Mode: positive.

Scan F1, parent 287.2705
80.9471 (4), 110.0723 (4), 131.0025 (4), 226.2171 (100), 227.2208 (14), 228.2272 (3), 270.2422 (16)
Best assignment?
Tentative formulas, best first: C16H35N2O2+ 0.69. If right, neutral C16H34N2O2, [M+H]+. Eluted at 311 s.

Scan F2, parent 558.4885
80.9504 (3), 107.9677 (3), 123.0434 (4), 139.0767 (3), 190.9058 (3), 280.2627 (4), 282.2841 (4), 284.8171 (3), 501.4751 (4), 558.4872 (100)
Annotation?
Ion formula C34H65NNaO3+; adduct and structure open. Another ion of the same compound would help confirm this. Eluted at 613 s.

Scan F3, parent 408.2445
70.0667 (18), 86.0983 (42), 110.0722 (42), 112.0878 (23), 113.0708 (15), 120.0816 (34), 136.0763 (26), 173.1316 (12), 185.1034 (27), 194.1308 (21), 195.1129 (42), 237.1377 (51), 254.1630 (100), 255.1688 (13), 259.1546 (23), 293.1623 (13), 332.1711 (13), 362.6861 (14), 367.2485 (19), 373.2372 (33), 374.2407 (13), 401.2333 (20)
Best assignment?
Small ions: 120.0816 C8H10N+, 113.0708 C5H9N2O+. Often a marker: 120.0816 (phenylalanine immonium); isomers are possible. Eluted at 221 s.

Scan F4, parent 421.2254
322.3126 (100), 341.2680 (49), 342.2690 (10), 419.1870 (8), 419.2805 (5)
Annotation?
Ion formula probably C18H38NaO7S+. A better scan would help confirm this. Much of the strong signal is not assigned to this ion. Eluted at 405 s.

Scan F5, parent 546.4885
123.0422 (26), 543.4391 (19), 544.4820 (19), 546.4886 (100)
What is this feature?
Ion formula C33H65NNaO3+; adduct and structure open. Another ion of the same compound would help confirm this. Eluted at 627 s.

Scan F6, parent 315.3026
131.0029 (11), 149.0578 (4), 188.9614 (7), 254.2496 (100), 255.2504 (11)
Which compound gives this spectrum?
Ion formula probably C18H39N2O2+. Eluted at 345 s.
Annotated peaks: 254.2496 C16H32NO+ (loss of C2H7NO)

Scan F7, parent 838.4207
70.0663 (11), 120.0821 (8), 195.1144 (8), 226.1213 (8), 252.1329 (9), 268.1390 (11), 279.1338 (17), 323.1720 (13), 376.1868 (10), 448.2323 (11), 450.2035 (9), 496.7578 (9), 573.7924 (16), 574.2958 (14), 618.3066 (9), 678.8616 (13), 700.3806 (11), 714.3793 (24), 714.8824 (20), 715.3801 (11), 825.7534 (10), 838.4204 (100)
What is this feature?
Small ions: 120.0821 C8H10N+, 70.0663 C4H8N+. Often a marker: 120.0821 (phenylalanine immonium), 70.0663 (proline immonium); isomers are possible. Eluted at 261 s.

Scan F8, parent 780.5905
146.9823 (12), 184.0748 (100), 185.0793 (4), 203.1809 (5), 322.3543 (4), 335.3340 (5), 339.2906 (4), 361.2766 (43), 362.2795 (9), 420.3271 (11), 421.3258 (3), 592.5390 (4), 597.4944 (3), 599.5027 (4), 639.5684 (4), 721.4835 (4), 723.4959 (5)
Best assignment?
Ion formula C45H83NO7P+; adduct and structure open. Class: Glycerophospholipids. A better scan would help confirm this. Eluted at 545 s.
Annotated peaks: 184.0748 C5H15NO4P+; 203.1809 C15H23+; 335.3340 C23H43O+; 339.2906 C21H39O3+; 361.2766 C23H37O3+

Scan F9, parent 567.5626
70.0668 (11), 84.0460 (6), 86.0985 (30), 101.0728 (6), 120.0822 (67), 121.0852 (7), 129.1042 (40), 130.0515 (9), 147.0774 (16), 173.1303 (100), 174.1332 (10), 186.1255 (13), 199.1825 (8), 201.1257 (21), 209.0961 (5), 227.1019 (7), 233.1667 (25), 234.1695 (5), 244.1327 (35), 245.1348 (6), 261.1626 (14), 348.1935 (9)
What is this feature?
Small ions: 147.0774 C5H11N2O3+, 130.0515 C5H8NO3+, 120.0822 C8H10N+. Often a marker: 120.0822 (phenylalanine immonium); isomers are possible. Eluted at 202 s.

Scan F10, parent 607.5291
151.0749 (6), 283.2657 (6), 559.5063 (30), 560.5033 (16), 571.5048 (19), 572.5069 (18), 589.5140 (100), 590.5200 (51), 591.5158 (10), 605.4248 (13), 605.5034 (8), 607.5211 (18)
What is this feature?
Likely inorganic or metal-containing ion. Eluted at 677 s.

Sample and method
Source: Homo sapiens
Mass spectrometer: maXis
Time: time point 6
Material: saliva
Extract: methanol
Title: SEED - Saliva Metabolomics
